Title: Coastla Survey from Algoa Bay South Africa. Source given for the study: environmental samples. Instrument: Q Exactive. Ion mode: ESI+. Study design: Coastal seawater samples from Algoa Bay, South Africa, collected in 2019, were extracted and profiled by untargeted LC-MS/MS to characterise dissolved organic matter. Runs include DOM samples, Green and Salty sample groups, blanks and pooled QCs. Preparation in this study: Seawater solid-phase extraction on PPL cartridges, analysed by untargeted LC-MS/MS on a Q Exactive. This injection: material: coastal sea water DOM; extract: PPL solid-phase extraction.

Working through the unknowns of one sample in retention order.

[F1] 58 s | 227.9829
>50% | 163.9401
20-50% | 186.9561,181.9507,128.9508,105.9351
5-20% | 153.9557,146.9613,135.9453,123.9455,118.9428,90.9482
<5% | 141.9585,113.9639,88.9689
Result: Reads as inorganic or metal-containing ion.

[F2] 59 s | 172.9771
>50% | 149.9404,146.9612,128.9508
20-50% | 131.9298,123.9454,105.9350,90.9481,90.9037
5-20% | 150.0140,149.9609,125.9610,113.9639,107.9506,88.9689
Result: Reads as inorganic or metal-containing ion.

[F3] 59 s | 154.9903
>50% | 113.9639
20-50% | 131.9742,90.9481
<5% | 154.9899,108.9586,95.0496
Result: Reads as inorganic or metal-containing ion.

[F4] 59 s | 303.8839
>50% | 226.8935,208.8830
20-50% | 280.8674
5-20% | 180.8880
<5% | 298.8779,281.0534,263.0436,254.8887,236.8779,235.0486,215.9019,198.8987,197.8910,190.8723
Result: Reads as inorganic or metal-containing ion.

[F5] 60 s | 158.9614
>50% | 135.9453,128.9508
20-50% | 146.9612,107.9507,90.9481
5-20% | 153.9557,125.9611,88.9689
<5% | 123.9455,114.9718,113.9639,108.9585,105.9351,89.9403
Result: Reads as inorganic or metal-containing ion.

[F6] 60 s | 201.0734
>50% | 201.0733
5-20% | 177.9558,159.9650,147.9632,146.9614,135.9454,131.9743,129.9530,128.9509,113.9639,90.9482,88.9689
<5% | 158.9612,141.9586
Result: Tentative composition C7H14NaO5+. A better scan would help confirm this.

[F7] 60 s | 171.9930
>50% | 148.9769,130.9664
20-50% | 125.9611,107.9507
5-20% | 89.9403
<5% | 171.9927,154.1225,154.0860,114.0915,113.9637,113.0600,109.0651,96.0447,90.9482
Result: Reads as inorganic or metal-containing ion.

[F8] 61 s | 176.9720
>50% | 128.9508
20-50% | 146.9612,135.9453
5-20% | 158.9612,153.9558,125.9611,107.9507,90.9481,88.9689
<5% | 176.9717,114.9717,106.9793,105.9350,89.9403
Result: Reads as inorganic or metal-containing ion.

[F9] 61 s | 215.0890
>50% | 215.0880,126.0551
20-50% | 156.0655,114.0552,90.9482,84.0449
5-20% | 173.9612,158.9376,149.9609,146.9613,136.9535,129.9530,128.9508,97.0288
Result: Tentative composition C8H16NaO5+. This spectrum alone may not be enough to confirm it. Some main peaks are unassigned, so the spectrum may be mixed.

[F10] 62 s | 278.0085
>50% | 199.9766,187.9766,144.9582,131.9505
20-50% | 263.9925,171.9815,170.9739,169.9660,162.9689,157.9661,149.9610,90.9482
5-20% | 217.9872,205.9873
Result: Reads as inorganic or metal-containing ion.

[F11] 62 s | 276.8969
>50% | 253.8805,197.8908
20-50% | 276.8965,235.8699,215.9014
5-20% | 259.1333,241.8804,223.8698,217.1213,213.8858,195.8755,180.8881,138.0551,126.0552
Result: Reads as inorganic or metal-containing ion.

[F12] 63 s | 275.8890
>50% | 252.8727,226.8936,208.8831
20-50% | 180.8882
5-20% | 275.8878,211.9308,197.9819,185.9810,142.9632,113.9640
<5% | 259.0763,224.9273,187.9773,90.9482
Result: Reads as inorganic or metal-containing ion.

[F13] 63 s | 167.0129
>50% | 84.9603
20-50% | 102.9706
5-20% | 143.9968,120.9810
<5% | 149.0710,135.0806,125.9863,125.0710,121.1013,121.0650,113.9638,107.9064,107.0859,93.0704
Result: Reads as inorganic or metal-containing ion.

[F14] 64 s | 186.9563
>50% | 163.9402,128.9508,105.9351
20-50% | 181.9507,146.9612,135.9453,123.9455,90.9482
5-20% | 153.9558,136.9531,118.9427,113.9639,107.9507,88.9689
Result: Reads as inorganic or metal-containing ion.

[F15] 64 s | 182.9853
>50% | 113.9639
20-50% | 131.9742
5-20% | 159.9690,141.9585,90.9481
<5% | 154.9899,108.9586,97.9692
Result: Reads as inorganic or metal-containing ion.
